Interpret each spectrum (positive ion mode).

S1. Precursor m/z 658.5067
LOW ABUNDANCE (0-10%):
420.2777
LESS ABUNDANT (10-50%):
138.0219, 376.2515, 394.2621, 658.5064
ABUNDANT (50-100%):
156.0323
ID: Ranked ion formulas (unconfirmed): C37H72NO6S+ 0.62. Under C37H72NO6S+: fragments: 420.2777 C21H42NO5S+, 394.2621 C19H40NO5S+, 376.2515 C19H38NO4S+, 156.0323 C3H10NO4S+, 138.0219 C3H8NO3S+. It comes off at 997 s.

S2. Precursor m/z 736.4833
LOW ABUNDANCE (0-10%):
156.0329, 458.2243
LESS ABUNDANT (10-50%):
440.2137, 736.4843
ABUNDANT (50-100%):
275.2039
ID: Ranked ion formulas (unconfirmed): C41H72NO6P2+ 0.12. It comes off at 971 s.

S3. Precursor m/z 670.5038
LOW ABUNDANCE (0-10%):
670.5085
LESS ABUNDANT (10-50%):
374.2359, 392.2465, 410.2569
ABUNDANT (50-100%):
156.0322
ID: Ranked ion formulas (unconfirmed): C38H72NO6S+ 0.17. It comes off at 994 s.

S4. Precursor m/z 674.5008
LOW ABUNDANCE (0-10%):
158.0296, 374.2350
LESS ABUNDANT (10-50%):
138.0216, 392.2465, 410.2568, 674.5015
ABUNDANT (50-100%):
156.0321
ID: Ranked ion formulas (unconfirmed): C37H72NO7S+ 0.10. It comes off at 1002 s.

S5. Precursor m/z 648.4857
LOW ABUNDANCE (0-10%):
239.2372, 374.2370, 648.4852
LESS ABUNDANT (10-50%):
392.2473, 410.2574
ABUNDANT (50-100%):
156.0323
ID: Ranked ion formulas (unconfirmed): C35H70NO7S+ 0.55. Under C35H70NO7S+: assigned ions: 410.2574 C19H40NO6S+, 392.2473 C19H38NO5S+, 374.2370 C19H36NO4S+, 239.2372 C16H31O+, 156.0323 C3H10NO4S+. It comes off at 985 s.

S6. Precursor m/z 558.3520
LESS ABUNDANT (10-50%):
146.9812 [C2H5NaO4P+], 499.2793 [C24H45NaO7P+]
ABUNDANT (50-100%):
104.1066 [C5H14NO+], 558.3525 [precursor]
ID: A weak lead: LPC 19:1, C27H54NO7P, [M+Na]+. Estimated probability 0.50. It comes off at 821 s.

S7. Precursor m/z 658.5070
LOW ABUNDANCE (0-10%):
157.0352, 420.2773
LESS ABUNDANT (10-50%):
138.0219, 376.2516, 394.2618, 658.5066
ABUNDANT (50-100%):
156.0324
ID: Ranked ion formulas (unconfirmed): C37H72NO6S+ 0.36. It comes off at 1010 s.

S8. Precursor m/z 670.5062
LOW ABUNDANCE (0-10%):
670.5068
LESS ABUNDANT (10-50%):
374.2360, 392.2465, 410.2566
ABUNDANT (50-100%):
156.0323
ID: Ranked ion formulas (unconfirmed): C38H72NO6S+ 0.46. It comes off at 996 s.

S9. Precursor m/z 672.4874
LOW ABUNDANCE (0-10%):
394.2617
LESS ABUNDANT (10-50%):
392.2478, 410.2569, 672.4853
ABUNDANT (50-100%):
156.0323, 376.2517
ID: Ranked ion formulas (unconfirmed): C37H70NO7S+ 0.60. If right, neutral C37H69NO7S, [M+H]+. Under C37H70NO7S+: fragments: 410.2569 C19H40NO6S+, 394.2617 C19H40NO5S+, 392.2478 C19H38NO5S+, 376.2517 C19H38NO4S+, 156.0323 C3H10NO4S+. It comes off at 982 s.

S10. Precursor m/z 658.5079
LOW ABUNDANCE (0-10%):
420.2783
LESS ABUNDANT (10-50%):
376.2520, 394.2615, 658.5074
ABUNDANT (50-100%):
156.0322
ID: Ranked ion formulas (unconfirmed): C37H72NO6S+ 0.61. Under C37H72NO6S+: fragments: 420.2783 C21H42NO5S+, 394.2615 C19H40NO5S+, 376.2520 C19H38NO4S+, 156.0322 C3H10NO4S+. It comes off at 996 s.

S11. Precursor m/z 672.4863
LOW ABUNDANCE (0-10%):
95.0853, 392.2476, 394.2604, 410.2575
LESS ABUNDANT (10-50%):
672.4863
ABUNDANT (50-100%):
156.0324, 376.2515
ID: Ranked ion formulas (unconfirmed): C37H70NO7S+ 0.64. If right, neutral C37H69NO7S, [M+H]+. Under C37H70NO7S+: peaks explained: 410.2575 C19H40NO6S+, 392.2476 C19H38NO5S+, 376.2515 C19H38NO4S+, 156.0324 C3H10NO4S+, 95.0853 C7H11+. It comes off at 983 s.

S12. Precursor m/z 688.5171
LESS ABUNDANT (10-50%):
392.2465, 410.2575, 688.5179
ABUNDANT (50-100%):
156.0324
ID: Ranked ion formulas (unconfirmed): C38H74NO7S+ 0.08. It comes off at 1001 s.

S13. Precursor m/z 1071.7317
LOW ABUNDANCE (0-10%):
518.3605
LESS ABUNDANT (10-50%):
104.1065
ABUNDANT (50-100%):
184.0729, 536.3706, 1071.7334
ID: Tentative composition C54H109N2O14P2+. Another ion of the same compound would help confirm this. It comes off at 821 s.

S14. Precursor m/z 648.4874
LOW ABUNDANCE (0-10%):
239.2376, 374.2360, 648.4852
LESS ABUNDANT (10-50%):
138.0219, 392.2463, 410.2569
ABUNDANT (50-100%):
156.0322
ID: Ranked ion formulas (unconfirmed): C35H70NO7S+ 0.62. Under C35H70NO7S+: fragment formulas: 410.2569 C19H40NO6S+, 392.2463 C19H38NO5S+, 374.2360 C19H36NO4S+, 239.2376 C16H31O+, 156.0322 C3H10NO4S+, 138.0219 C3H8NO3S+. It comes off at 987 s.

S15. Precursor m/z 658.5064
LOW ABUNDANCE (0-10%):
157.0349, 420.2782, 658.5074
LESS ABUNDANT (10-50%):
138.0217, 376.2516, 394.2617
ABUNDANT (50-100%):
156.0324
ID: Ranked ion formulas (unconfirmed): C37H72NO6S+ 0.34. It comes off at 1012 s.

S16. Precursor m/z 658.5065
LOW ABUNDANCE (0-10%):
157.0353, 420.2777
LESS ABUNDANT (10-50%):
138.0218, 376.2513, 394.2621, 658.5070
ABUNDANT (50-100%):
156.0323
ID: Ranked ion formulas (unconfirmed): C37H72NO6S+ 0.35. It comes off at 999 s.

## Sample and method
Species: Ruegeria
Mass spectrometer: impact II
Study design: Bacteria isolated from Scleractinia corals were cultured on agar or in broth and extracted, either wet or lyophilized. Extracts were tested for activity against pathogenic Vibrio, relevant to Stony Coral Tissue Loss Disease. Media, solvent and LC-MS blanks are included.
Strain: Ofav3-42
Extract: Lyophilized
Medium: agar
Dataset: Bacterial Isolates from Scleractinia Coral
